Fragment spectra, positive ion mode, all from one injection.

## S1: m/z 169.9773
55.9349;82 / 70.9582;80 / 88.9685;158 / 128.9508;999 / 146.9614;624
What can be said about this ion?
Likely inorganic or metal-containing ion. Retention 4.5 min.

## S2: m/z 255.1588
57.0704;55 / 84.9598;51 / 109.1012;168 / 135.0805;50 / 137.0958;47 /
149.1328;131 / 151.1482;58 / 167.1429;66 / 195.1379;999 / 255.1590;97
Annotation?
Ion C14H23O4+, likely [M+H]+ of C14H22O4; structure open. Retention 4.8 min.
Annotated peaks: 57.0704: C4H9+; 109.1012: C8H13+; 135.0805: C9H11O+; 137.0958: C9H13O+; 149.1328: C11H17+; 151.1482: C11H19+; 167.1429: C11H19O+ (C3H4O3 lost); 195.1379: C12H19O2+ (C2H4O2 lost); 255.1590: C14H23O4+ (precursor)

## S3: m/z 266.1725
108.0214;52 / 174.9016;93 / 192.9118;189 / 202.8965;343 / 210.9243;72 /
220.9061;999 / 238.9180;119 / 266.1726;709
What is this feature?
Likely inorganic or metal-containing ion. Retention 4.3 min.

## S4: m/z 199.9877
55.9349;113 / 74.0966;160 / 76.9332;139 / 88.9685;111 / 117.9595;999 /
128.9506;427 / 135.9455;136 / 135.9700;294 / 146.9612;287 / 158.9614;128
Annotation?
Likely inorganic or metal-containing ion. Retention 4.7 min.

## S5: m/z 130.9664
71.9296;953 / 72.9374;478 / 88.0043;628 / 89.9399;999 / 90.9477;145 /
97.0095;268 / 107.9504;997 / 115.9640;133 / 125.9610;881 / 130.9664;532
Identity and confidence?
Likely inorganic or metal-containing ion. Retention 4.6 min.

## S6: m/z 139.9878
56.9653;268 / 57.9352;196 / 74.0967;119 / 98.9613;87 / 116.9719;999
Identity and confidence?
Likely inorganic or metal-containing ion. Retention 4.9 min.

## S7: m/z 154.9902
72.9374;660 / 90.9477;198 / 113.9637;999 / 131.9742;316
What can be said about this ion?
Likely inorganic or metal-containing ion. Retention 5.2 min.

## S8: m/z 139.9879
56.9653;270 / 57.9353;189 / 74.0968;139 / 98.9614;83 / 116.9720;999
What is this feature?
Likely inorganic or metal-containing ion. Retention 4.4 min.

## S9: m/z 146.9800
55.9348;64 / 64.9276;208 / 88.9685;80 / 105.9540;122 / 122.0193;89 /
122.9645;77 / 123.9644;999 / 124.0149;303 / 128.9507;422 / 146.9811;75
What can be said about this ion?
Likely inorganic or metal-containing ion. A better scan would help confirm this. Retention 5.2 min.

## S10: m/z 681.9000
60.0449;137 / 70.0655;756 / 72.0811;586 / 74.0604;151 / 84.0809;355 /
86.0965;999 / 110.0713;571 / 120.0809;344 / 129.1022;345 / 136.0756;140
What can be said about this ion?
Unknown. Retention 4.4 min.

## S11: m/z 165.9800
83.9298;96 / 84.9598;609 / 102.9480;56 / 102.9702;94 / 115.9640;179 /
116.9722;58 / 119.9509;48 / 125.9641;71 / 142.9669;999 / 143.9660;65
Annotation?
Likely inorganic or metal-containing ion. Retention 4.8 min.

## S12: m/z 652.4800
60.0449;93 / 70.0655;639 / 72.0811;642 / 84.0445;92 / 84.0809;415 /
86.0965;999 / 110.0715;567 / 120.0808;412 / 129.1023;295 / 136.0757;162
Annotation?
Not annotated. Retention 4.4 min.

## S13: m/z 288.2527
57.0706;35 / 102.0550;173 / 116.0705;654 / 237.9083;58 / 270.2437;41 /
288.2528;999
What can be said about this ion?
[M+H]+ of C16H33NO3; a weak lead is 2-(dodecylamino)-3-hydroxybutanoic acid, CCCCCCCCCCCCNC(C(=O)O)C(C)O or something close to it. Retention 5.1 min.
Candidates for C16H33NO3 [M+H]+, with the chance of each: 2-(dodecylamino)-3-hydroxybutanoic acid, CCCCCCCCCCCCNC(C(=O)O)C(C)O, p=57%; CCCCCCCCCCCCCNC(CO)C(=O)O, p=4%; other, p=39%
Annotated peaks: 57.0706: C4H9+; 102.0550: C4H8NO2+; 116.0705: C5H10NO2+; 270.2437: C16H32NO2+ (H2O lost); 288.2528: C16H34NO3+ (precursor)

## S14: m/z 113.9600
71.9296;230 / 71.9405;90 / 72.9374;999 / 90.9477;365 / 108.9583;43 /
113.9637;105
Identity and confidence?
Likely inorganic or metal-containing ion. Retention 4.4 min.

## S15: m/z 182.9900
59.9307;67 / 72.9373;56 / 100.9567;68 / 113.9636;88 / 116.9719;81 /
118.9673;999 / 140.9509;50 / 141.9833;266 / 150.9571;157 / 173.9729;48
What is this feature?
Likely inorganic or metal-containing ion. Retention 4.8 min.

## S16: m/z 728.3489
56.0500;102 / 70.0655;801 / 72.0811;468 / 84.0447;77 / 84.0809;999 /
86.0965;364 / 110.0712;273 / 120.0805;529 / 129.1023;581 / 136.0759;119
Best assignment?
Unassigned. Retention 4.2 min.

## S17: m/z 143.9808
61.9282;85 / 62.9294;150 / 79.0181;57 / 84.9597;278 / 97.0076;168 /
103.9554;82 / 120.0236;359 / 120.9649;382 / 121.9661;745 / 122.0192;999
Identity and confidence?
Likely inorganic or metal-containing ion. Retention 5.1 min.

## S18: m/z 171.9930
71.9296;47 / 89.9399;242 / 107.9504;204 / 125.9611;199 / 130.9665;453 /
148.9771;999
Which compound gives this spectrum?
Likely inorganic or metal-containing ion. Retention 4.4 min.

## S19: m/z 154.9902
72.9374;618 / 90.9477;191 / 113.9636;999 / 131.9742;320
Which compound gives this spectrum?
Likely inorganic or metal-containing ion. Retention 4.7 min.

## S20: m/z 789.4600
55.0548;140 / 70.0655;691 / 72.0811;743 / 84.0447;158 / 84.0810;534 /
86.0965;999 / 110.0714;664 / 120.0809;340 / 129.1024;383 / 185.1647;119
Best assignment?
Unassigned. Retention 4.4 min.

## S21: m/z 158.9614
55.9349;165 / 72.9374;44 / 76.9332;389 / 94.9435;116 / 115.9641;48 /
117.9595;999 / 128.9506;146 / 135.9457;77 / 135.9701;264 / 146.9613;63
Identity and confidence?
Likely inorganic or metal-containing ion. Retention 5.0 min.

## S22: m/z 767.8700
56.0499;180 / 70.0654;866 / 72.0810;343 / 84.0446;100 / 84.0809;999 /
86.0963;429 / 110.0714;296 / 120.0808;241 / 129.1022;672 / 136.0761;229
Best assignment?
Unassigned. Retention 4.2 min.

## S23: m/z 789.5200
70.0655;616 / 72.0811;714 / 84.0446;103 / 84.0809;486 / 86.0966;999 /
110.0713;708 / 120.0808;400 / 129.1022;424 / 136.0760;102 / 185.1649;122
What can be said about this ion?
Unknown. Retention 4.4 min.

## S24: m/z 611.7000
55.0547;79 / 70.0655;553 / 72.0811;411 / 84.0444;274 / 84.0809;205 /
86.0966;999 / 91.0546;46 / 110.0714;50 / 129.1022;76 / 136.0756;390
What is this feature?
Unknown. Retention 4.3 min.

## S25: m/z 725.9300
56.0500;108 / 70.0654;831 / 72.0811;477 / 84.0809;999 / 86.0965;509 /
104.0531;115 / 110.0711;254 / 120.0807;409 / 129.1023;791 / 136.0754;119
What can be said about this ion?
Unassigned. Retention 4.2 min.

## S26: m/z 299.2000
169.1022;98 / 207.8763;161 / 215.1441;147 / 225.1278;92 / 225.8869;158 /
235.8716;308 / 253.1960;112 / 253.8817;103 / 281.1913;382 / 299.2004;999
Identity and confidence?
Ion formula probably C20H27O2+. Retention 4.5 min.

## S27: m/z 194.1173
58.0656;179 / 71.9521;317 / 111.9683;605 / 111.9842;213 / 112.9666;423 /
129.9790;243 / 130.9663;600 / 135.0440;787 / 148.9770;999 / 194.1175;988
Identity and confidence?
Ion formula C11H16NO2+; adduct and structure open. Much of the strong signal is not assigned to this ion. Retention 5.0 min.

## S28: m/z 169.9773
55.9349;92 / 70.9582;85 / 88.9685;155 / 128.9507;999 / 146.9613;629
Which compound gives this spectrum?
Likely inorganic or metal-containing ion. Retention 5.0 min.

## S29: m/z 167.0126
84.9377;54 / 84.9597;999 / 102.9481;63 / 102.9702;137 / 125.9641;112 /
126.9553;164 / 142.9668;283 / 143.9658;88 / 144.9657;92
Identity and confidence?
Likely inorganic or metal-containing ion. Retention 5.2 min.

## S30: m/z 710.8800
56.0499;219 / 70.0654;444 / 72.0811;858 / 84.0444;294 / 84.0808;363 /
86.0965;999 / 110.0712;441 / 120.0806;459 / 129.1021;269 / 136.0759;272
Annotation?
Unassigned. Retention 4.6 min.

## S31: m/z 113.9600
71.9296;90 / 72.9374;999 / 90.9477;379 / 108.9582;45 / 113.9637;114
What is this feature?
Likely inorganic or metal-containing ion. Retention 4.9 min.

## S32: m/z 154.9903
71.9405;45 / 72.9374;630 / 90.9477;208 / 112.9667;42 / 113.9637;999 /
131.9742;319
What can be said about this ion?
Likely inorganic or metal-containing ion. Retention 4.2 min.

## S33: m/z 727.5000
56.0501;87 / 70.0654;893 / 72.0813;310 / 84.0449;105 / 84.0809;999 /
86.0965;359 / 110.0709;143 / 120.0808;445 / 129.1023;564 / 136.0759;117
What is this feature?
Ranked ion formulas (unconfirmed): C41H67N4O7+, score 0.09. Retention 4.2 min.

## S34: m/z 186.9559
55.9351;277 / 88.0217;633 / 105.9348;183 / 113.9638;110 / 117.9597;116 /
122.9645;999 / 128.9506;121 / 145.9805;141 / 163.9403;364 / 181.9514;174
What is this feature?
Likely inorganic or metal-containing ion. Retention 5.3 min.

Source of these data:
Species: Mus musculus
Mass spectrometer: Q Exactive
Sex: female
Material: vagina
Method: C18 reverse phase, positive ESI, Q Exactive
Extract: methanol-water (1:1)
Dataset: ABX 3D Mouse Plates 17-21
Repository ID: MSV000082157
